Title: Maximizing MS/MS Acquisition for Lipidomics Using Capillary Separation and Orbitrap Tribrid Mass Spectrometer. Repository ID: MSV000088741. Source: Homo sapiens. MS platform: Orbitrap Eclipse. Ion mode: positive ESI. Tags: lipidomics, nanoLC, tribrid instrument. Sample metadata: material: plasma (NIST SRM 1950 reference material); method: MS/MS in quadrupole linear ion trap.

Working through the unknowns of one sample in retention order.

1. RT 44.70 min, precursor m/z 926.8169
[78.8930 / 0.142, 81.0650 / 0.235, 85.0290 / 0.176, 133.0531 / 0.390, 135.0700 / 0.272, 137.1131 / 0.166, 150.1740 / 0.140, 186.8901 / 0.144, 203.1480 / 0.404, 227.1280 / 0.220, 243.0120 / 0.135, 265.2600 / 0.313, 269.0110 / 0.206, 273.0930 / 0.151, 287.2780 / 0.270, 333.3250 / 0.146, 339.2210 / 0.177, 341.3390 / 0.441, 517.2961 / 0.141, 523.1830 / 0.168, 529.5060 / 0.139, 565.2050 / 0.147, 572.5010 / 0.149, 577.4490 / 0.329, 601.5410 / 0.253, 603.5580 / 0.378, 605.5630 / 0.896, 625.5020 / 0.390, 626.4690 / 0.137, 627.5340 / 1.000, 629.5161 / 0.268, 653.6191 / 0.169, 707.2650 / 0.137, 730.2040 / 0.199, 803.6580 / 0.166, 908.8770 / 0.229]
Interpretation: Composition C59H108NO6+; not identified further.

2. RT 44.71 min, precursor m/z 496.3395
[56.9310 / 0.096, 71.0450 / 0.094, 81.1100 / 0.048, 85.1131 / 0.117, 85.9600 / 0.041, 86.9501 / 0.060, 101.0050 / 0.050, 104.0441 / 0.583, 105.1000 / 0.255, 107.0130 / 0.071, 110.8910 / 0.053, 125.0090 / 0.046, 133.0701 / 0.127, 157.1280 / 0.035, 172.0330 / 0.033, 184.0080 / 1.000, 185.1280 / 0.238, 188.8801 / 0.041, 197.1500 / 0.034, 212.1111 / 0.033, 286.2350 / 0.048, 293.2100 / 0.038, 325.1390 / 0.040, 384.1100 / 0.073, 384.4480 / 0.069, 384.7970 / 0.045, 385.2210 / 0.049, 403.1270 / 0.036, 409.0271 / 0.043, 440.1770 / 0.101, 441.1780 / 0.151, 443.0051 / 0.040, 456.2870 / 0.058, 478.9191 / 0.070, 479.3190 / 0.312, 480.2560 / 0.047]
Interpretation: Tentative composition C24H51NO7P+. A better scan would help confirm this. Much of the strong signal is not assigned to this ion.

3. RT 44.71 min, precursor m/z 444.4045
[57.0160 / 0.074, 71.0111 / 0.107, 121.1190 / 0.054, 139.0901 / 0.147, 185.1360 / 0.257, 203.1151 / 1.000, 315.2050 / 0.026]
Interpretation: Composition C26H54NO4+; not identified further. A better scan would help confirm this.

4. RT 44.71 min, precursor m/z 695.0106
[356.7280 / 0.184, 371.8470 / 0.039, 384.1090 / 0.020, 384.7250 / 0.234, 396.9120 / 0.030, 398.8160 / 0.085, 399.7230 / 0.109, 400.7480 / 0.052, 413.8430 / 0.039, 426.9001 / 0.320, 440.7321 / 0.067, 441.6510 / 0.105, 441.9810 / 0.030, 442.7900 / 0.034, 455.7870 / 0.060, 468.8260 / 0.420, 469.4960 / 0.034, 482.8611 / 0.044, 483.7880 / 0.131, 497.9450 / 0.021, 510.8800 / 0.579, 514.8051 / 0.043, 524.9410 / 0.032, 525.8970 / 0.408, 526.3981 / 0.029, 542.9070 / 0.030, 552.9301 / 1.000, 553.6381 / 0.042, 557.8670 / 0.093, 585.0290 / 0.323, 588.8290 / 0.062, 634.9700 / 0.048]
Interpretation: Likely inorganic or metal-containing ion.

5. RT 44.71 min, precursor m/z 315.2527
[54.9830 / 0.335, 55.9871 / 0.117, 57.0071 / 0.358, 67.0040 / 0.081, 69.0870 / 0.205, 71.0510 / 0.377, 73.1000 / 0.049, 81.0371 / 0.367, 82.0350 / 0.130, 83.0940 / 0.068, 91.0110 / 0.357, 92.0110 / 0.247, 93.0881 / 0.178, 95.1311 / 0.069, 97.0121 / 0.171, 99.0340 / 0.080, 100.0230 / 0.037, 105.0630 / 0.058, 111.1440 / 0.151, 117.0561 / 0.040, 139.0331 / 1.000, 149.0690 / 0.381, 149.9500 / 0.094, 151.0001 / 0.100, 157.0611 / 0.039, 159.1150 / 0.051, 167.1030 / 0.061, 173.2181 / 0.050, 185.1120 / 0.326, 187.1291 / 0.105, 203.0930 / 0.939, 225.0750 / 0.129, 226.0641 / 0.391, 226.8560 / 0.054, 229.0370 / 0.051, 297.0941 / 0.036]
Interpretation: Tentative composition C18H35O4+. Much of the strong signal is not assigned to this ion.

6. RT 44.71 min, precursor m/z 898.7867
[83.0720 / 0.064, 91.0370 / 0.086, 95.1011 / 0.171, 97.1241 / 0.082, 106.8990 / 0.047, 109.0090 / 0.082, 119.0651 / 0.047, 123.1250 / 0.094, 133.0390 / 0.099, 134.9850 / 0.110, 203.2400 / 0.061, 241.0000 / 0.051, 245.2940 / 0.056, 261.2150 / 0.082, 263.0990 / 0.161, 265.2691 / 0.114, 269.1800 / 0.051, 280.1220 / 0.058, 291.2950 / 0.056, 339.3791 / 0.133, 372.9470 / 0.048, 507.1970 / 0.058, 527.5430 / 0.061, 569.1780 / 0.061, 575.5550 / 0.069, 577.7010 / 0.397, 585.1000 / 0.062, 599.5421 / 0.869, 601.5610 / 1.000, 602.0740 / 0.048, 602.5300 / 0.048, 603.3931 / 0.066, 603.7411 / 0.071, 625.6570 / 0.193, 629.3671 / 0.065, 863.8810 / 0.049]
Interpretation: Tentative composition C57H104NO6+.

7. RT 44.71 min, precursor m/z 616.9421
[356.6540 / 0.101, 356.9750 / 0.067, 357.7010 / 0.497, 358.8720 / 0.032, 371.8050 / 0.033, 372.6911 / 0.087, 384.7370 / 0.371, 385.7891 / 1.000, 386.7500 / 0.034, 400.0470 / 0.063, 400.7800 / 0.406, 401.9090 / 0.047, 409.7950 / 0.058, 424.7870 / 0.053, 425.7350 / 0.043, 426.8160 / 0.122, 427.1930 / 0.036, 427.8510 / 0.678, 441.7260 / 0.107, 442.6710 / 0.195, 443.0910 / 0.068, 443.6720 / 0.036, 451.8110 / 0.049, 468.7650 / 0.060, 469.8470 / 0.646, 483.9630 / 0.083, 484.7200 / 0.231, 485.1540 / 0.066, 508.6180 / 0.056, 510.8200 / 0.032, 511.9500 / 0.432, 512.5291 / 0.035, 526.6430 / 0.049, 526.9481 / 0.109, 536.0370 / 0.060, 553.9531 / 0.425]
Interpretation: Likely inorganic or metal-containing ion.

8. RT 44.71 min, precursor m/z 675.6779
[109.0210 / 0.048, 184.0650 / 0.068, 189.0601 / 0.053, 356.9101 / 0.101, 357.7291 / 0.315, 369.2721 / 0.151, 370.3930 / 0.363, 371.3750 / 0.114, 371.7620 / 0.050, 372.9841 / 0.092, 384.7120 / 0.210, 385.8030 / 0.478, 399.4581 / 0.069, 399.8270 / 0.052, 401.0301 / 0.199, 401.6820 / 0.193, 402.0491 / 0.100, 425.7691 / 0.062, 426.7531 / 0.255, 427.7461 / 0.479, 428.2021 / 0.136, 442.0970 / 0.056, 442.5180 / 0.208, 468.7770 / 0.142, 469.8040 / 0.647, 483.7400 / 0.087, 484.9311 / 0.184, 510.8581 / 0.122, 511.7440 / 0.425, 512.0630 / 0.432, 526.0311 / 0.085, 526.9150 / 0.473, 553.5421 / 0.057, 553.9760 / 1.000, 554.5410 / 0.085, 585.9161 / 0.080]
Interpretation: Likely inorganic or metal-containing ion.

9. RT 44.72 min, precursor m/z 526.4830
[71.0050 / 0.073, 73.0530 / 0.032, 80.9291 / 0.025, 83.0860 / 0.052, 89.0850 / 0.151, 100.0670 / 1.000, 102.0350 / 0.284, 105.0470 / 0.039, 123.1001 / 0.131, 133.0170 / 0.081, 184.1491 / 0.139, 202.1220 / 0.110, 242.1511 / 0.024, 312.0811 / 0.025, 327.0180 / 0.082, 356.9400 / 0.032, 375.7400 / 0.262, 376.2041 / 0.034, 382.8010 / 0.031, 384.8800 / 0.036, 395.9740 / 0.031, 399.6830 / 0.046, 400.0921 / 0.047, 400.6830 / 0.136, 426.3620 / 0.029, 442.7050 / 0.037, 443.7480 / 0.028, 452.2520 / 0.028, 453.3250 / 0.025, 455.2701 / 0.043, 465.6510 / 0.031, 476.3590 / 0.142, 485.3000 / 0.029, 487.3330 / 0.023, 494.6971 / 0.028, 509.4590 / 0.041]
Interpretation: Tentative composition C32H64NO4+. Much of the strong signal is not assigned to this ion.

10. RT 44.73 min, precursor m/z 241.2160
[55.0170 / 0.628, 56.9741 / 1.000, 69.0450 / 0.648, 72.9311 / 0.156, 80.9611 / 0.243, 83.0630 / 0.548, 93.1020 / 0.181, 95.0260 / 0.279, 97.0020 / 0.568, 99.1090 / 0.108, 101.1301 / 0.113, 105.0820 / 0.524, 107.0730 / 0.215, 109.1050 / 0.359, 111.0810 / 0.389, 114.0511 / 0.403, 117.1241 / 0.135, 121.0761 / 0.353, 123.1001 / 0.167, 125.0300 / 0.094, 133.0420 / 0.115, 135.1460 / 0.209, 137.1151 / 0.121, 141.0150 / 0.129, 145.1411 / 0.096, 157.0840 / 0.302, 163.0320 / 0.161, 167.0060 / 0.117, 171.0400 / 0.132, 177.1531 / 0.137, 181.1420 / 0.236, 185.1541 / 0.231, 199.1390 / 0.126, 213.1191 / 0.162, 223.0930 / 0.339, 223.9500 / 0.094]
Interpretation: Tentative composition C15H29O2+. Much of the strong signal is not assigned to this ion.

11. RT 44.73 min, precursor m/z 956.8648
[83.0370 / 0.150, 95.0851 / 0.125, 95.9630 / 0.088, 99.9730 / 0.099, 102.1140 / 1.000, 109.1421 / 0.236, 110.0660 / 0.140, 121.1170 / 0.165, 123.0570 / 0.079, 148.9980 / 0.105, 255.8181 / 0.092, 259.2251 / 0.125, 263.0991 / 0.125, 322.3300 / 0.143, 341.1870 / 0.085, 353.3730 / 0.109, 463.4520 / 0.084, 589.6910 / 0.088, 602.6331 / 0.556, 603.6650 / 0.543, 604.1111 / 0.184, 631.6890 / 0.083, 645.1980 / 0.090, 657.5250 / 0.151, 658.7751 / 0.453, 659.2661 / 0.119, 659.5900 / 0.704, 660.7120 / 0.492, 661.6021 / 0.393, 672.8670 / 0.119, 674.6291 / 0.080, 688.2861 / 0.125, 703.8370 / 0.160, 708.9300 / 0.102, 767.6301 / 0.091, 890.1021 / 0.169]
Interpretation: Composition C61H114NO6+; not identified further.

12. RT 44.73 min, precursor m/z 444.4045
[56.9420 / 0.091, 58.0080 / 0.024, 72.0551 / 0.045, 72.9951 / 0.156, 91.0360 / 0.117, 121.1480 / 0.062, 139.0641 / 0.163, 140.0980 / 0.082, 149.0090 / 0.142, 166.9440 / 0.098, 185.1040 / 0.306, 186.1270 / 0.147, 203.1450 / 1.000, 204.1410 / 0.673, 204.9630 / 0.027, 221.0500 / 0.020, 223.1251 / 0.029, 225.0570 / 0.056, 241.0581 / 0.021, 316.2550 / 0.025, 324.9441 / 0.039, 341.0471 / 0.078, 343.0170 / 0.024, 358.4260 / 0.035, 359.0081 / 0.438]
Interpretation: Tentative composition C26H54NO4+.

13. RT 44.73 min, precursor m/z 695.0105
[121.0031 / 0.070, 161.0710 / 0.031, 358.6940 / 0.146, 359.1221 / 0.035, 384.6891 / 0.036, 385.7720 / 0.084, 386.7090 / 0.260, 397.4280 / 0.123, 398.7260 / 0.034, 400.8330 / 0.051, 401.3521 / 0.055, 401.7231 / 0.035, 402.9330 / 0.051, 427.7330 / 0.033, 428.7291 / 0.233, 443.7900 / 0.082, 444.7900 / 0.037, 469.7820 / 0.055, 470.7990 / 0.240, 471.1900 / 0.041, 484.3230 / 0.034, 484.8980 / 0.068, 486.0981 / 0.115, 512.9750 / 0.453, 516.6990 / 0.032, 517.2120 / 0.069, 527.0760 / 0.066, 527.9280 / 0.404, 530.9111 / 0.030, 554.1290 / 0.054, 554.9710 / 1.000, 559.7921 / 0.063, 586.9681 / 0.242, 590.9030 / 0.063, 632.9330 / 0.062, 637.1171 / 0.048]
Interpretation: Likely inorganic or metal-containing ion.

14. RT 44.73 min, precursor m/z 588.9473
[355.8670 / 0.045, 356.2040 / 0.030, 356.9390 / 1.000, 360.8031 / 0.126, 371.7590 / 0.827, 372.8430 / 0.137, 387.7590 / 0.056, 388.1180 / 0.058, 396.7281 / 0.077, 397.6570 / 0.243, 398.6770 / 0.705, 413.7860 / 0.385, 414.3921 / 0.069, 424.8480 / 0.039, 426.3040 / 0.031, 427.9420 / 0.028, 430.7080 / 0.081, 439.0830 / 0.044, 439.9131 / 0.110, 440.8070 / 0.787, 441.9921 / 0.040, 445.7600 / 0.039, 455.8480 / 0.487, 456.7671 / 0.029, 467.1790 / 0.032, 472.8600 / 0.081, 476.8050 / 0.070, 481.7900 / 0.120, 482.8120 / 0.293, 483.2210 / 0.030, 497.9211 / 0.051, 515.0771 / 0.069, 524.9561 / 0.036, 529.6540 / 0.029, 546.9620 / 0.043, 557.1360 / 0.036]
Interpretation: Likely inorganic or metal-containing ion.

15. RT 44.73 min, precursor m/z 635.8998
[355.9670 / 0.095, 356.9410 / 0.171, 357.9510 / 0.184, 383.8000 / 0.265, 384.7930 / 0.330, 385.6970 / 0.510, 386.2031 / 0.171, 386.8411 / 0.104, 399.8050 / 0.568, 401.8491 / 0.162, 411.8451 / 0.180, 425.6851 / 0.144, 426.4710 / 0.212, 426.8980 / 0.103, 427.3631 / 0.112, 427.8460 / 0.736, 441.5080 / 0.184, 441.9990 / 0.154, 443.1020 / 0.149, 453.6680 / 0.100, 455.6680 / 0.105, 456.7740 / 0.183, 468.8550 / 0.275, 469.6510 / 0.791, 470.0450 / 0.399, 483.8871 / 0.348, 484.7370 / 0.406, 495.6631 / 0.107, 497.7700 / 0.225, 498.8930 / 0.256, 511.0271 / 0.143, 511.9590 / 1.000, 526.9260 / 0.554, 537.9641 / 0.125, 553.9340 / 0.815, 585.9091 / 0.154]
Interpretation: Likely inorganic or metal-containing ion.

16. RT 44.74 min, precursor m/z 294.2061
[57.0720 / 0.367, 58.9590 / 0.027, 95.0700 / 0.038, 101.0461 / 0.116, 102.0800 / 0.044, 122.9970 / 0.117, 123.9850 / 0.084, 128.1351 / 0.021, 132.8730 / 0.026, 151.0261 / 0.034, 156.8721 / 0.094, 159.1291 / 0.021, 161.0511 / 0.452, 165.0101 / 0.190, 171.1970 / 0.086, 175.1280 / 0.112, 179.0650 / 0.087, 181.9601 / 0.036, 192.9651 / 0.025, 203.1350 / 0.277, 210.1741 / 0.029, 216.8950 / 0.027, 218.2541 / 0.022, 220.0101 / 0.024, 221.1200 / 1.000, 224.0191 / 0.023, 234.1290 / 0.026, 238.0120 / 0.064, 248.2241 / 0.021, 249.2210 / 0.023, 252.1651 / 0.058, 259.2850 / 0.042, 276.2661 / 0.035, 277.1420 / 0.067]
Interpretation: Tentative composition C17H28NO3+. Much of the strong signal is not assigned to this ion.
